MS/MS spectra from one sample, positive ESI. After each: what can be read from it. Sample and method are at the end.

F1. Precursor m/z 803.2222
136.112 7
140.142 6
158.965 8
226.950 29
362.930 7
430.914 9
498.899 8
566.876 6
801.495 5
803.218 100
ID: By mass alone: 140.142 C9H18N+, 136.112 C9H14N+. Formula: undetermined. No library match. Elutes at 10.3 min.

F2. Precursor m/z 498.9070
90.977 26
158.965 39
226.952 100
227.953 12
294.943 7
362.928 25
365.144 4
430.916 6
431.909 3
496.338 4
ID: Likely inorganic or metal-containing ion. Estimated probability 0.80. Elutes at 10.4 min.

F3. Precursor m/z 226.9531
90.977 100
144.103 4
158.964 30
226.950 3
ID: Likely salt cluster ion: C3HO4F3Na3+. Estimated probability 0.97. Elutes at 10.4 min.

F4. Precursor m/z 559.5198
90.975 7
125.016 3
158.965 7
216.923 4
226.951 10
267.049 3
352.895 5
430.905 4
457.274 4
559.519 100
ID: Likely inorganic or metal-containing ion. This scan alone may not settle the call. Estimated probability 0.57. Elutes at 10.4 min.

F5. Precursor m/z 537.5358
281.295 20 C18H37N2+
282.279 100 C18H36NO+
283.282 21
299.306 20 C18H39N2O+
300.314 4
537.537 80 C34H69N2O2+ precursor
ID: [M+H]+ of C34H68N2O2; a weak lead is N-[2-(hexadecanoylamino)ethyl]hexadecanamide, CCCCCCCCCCCCCCCC(=O)NCCNC(=O)CCCCCCCCCCCCCCC or something close to it. Likely class: Fatty Acyls. Estimated probability 0.67. Elutes at 10.4 min.
Possible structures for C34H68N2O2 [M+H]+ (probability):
  N-[2-(hexadecanoylamino)ethyl]hexadecanamide, CCCCCCCCCCCCCCCC(=O)NCCNC(=O)CCCCCCCCCCCCCCC, p=67%
  something else, p=33%

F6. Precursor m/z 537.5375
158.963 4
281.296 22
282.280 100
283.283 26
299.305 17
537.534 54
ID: Best ion formula, uncertain: C34H69N2O2+. This scan alone may not settle the call. Elutes at 10.5 min.

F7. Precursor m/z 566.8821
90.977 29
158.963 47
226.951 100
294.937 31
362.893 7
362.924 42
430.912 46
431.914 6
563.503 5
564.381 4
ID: Likely inorganic or metal-containing ion. Estimated probability 0.80. Elutes at 10.6 min.

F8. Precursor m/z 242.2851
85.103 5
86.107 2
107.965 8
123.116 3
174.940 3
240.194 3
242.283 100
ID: Best ion formula, uncertain: C16H36N+. Elutes at 10.6 min.

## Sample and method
Species: Homo sapiens
Instrument: maXis
Material: feces
Study: Danone fermentation study
Tags: fecal, fermentation, fermented foods
